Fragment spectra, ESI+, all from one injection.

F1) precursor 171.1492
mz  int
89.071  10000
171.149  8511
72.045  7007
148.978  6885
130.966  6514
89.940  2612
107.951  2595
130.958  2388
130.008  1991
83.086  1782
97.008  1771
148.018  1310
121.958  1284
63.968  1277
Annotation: Fragments with one fitting formula: 89.071 C3H9N2O+, 83.086 C6H11+, 72.045 C3H6NO+. RT = 4.8 min

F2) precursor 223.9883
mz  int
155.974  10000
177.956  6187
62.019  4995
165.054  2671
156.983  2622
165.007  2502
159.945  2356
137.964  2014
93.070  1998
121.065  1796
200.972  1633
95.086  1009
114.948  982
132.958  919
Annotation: Reads as inorganic or metal-containing ion. Confidence 0.80. RT = 4.8 min

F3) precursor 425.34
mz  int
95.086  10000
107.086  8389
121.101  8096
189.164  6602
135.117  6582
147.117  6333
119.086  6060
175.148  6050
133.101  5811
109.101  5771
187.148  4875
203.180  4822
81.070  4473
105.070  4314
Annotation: Fragments with one fitting formula: 147.117 C11H15+, 135.117 C10H15+, 133.101 C10H13+, 119.086 C9H11+, 109.101 C8H13+, 107.086 C8H11+, 105.070 C8H9+, 95.086 C7H11+, 81.070 C6H9+. RT = 4.7 min

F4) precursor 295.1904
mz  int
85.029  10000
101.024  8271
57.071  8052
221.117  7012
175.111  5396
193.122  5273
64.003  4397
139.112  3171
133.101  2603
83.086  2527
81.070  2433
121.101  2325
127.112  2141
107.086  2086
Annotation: Fragments with one fitting formula: 139.112 C9H15O+, 133.101 C10H13+, 127.112 C8H15O+, 107.086 C8H11+, 101.024 C4H5O3+, 85.029 C4H5O2+, 83.086 C6H11+, 81.070 C6H9+, 57.071 C4H9+. RT = 4.8 min

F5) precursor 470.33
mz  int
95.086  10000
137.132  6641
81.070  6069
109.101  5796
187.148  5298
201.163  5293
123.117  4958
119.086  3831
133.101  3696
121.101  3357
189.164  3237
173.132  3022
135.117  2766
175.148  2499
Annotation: Fragments with one fitting formula: 173.132 C13H17+, 137.132 C10H17+, 135.117 C10H15+, 133.101 C10H13+, 123.117 C9H15+, 119.086 C9H11+, 109.101 C8H13+, 95.086 C7H11+, 81.070 C6H9+. RT = 4.7 min

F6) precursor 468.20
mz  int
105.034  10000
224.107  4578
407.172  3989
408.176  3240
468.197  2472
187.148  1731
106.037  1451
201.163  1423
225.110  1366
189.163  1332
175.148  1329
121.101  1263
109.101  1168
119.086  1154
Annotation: Fragments with one fitting formula: 119.086 C9H11+, 109.101 C8H13+. RT = 4.7 min

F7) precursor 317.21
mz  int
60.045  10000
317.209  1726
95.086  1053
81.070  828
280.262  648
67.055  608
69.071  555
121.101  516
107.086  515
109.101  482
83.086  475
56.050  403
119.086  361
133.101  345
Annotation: Fragments with one fitting formula: 107.086 C8H11+, 95.086 C7H11+, 81.070 C6H9+, 69.071 C5H9+, 67.055 C5H7+, 60.045 C2H6NO+. RT = 4.7 min

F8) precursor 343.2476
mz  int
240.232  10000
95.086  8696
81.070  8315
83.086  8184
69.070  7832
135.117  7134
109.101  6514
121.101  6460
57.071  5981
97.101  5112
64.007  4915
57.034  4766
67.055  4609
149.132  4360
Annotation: Fragments with one fitting formula: 149.132 C11H17+, 135.117 C10H15+, 109.101 C8H13+, 97.101 C7H13+, 95.086 C7H11+, 83.086 C6H11+, 81.070 C6H9+, 69.070 C5H9+, 67.055 C5H7+, 57.071 C4H9+, 57.034 C3H5O+. RT = 4.7 min

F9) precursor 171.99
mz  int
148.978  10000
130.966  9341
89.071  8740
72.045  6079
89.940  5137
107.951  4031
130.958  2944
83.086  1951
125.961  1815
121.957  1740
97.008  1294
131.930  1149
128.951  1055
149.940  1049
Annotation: Reads as inorganic or metal-containing ion. Confidence 0.80. RT = 4.7 min

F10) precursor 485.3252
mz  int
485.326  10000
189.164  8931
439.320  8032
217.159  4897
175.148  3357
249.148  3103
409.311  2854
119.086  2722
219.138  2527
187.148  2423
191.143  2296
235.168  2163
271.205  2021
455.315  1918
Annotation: Fragments with one fitting formula: 119.086 C9H11+. RT = 4.7 min

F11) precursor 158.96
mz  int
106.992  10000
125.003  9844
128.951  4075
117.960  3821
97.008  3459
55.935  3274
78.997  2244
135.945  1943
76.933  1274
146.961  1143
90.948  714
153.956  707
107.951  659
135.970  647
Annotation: Reads as calcium adduct ion (CaC4H2NO2Na+). Confidence 0.69. RT = 4.8 min

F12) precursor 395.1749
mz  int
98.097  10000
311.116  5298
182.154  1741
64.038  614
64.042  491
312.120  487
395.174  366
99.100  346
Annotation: Fragments with one fitting formula: 98.097 C6H12N+. RT = 4.6 min

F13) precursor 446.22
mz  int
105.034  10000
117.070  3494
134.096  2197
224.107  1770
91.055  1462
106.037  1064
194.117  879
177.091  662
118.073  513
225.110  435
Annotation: Fragments with one fitting formula: 134.096 C9H12N+, 117.070 C9H9+, 91.055 C7H7+. RT = 4.7 min

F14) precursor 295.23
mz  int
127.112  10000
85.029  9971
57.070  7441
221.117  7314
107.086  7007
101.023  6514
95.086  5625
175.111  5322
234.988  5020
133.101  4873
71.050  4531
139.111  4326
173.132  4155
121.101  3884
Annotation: Fragments with one fitting formula: 95.086 C7H11+, 85.029 C4H5O2+, 71.050 C4H7O+, 57.070 C4H9+. RT = 4.8 min

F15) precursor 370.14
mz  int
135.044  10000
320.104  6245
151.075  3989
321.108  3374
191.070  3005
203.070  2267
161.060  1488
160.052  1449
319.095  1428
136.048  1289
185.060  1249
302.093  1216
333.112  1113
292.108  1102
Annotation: No annotation. RT = 4.7 min

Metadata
Species: Euphorbiaceae
Acquired on: Q-Exactive Plus
Preparation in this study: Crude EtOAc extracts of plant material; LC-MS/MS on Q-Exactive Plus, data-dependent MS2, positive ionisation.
Method: Q-Exactive Plus, ddMS2, positive mode
Extract: ethyl acetate
Setting: New Caledonia
Material: plant crude extract
Dataset: New Caledonian Euphorbiaceae part2
